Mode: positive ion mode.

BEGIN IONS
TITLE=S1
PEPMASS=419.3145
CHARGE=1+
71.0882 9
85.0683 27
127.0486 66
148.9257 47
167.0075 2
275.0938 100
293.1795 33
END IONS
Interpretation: Best ion formula, uncertain: C26H43O4+. A better scan would help confirm this. Some main peaks are unassigned, so the spectrum may be mixed. RT = 18.5 min

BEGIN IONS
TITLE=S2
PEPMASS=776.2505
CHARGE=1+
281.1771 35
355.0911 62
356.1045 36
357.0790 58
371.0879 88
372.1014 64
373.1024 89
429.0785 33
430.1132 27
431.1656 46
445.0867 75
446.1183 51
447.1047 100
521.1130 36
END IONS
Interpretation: Reads as siloxane background ion. A better scan would help confirm this. RT = 19.5 min

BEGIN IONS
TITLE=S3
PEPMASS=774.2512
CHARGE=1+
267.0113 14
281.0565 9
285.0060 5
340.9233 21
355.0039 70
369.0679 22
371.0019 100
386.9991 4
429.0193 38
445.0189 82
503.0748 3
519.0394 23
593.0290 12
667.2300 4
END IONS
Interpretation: Reads as siloxane background ion. A better scan would help confirm this. RT = 19.4 min

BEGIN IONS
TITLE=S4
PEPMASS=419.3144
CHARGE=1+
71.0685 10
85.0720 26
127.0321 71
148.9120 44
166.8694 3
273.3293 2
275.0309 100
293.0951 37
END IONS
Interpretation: Best ion formula, uncertain: C26H43O4+. A better scan would help confirm this. Some main peaks are unassigned, so the spectrum may be mixed. RT = 18.6 min

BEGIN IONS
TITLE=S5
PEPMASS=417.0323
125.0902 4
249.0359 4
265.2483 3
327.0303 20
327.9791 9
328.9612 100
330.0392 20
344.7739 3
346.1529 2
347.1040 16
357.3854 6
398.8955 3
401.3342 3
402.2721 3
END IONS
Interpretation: Reads as inorganic or metal-containing ion. A better scan would help confirm this. RT = 18.4 min

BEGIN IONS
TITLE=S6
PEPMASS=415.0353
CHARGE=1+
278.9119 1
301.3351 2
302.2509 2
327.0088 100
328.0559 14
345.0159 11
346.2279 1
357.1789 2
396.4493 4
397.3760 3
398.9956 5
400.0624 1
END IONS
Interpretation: Reads as inorganic or metal-containing ion. A better scan would help confirm this. RT = 18.4 min

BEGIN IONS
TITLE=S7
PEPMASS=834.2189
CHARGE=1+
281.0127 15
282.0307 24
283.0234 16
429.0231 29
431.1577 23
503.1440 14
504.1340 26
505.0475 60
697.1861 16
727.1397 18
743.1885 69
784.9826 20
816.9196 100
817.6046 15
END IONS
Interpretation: Reads as siloxane background ion. A better scan would help confirm this. RT = 19.8 min

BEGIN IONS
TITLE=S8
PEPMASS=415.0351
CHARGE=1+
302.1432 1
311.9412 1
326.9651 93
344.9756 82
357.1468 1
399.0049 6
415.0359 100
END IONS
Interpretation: Reads as inorganic or metal-containing ion. RT = 18.3 min

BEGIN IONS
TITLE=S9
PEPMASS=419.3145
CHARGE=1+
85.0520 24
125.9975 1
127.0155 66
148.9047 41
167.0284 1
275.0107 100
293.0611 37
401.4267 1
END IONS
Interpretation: Best ion formula, uncertain: C26H43O4+. A better scan would help confirm this. Some main peaks are unassigned, so the spectrum may be mixed. RT = 19.0 min

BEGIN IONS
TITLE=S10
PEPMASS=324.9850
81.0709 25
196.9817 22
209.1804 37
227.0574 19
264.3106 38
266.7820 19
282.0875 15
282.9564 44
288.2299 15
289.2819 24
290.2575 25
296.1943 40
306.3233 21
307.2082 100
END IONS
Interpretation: By mass alone: 81.0709 C6H9+. RT = 18.4 min

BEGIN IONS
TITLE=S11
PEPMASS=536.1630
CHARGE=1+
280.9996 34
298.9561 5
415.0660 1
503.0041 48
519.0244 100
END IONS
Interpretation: Reads as siloxane background ion. A better scan would help confirm this. RT = 18.3 min

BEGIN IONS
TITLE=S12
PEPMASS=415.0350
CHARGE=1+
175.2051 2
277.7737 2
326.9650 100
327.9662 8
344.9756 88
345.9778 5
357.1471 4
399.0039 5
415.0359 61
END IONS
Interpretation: Reads as inorganic or metal-containing ion. RT = 20.2 min

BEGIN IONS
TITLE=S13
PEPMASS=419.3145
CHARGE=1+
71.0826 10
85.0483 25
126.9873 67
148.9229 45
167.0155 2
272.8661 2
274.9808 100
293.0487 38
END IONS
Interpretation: Best ion formula, uncertain: C26H43O4+. A better scan would help confirm this. Some main peaks are unassigned, so the spectrum may be mixed. RT = 20.5 min

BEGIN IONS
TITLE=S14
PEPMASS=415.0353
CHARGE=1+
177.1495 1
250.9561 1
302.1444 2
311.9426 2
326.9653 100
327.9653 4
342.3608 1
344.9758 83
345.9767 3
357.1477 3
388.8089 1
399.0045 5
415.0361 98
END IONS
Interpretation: Reads as inorganic or metal-containing ion. RT = 18.4 min

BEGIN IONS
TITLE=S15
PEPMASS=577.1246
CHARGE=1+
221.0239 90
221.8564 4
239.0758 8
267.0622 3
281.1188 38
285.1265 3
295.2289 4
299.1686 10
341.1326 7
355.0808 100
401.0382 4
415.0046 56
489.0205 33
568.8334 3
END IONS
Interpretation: Reads as siloxane background ion. A better scan would help confirm this. RT = 20.1 min

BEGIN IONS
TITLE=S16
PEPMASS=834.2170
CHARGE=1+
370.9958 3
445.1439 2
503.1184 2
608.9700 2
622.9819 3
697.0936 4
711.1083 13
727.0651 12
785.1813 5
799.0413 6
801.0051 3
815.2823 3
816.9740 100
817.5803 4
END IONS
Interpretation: Reads as siloxane background ion. A better scan would help confirm this. RT = 19.6 min

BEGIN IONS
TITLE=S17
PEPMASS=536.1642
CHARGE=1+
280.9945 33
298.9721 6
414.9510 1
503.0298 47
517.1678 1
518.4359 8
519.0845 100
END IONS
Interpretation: Reads as siloxane background ion. A better scan would help confirm this. RT = 18.5 min

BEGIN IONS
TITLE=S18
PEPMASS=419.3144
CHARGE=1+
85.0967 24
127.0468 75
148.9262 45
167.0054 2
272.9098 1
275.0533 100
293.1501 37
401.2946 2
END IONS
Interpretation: Best ion formula, uncertain: C26H43O4+. A better scan would help confirm this. Some main peaks are unassigned, so the spectrum may be mixed. RT = 19.2 min

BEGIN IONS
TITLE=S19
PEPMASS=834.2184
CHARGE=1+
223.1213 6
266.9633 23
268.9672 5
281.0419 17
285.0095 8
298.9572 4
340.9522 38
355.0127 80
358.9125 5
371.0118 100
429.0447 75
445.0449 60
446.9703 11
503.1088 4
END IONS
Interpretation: Reads as siloxane background ion. A better scan would help confirm this. RT = 19.2 min

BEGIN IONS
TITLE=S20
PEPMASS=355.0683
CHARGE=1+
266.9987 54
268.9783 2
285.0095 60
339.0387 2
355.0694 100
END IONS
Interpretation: Reads as siloxane background ion. RT = 20.2 min

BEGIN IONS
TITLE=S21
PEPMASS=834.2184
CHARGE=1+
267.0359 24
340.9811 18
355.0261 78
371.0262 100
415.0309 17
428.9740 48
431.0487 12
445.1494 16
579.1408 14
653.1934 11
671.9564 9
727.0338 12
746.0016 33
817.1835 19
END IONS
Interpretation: Reads as siloxane background ion. A better scan would help confirm this. RT = 19.9 min

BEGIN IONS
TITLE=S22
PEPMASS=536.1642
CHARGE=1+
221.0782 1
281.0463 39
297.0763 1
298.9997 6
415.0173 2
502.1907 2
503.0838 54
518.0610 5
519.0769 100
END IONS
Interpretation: Reads as siloxane background ion. A better scan would help confirm this. RT = 18.2 min

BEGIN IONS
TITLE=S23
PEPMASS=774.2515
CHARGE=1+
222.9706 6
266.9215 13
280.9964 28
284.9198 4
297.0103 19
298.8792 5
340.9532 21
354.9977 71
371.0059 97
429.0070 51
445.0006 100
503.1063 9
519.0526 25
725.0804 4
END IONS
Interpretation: Reads as siloxane background ion. A better scan would help confirm this. RT = 19.5 min

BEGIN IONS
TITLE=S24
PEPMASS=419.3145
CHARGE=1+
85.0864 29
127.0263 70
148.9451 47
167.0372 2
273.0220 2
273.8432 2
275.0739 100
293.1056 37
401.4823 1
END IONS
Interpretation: Best ion formula, uncertain: C26H43O4+. A better scan would help confirm this. Some main peaks are unassigned, so the spectrum may be mixed. RT = 19.4 min

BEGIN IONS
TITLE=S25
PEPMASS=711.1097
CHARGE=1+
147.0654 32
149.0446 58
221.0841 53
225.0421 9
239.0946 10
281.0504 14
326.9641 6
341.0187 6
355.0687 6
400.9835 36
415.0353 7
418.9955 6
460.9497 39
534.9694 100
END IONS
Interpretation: Reads as siloxane background ion. RT = 19.7 min

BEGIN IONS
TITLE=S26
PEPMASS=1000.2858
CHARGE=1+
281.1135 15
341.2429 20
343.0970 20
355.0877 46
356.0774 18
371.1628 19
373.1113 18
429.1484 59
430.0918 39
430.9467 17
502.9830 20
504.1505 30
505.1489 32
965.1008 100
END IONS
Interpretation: Reads as siloxane background ion. A better scan would help confirm this. RT = 18.9 min

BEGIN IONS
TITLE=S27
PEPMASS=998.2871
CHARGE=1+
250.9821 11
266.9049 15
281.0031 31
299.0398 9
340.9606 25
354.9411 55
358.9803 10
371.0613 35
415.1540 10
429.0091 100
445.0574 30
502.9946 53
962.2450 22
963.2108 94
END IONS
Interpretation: Reads as siloxane background ion. A better scan would help confirm this. RT = 18.8 min

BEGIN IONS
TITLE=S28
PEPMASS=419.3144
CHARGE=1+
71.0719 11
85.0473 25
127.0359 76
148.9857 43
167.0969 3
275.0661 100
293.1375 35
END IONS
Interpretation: Ion formula C26H43O4+; adduct and structure open. A better scan would help confirm this. Some main peaks are unassigned, so the spectrum may be mixed. RT = 19.5 min

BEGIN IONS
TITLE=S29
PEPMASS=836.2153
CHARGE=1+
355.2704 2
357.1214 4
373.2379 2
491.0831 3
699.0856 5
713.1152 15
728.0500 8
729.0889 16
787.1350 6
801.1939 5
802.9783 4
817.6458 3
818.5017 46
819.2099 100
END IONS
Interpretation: Reads as siloxane background ion. A better scan would help confirm this. RT = 19.6 min

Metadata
MS platform: LTQ Velos ETD
Run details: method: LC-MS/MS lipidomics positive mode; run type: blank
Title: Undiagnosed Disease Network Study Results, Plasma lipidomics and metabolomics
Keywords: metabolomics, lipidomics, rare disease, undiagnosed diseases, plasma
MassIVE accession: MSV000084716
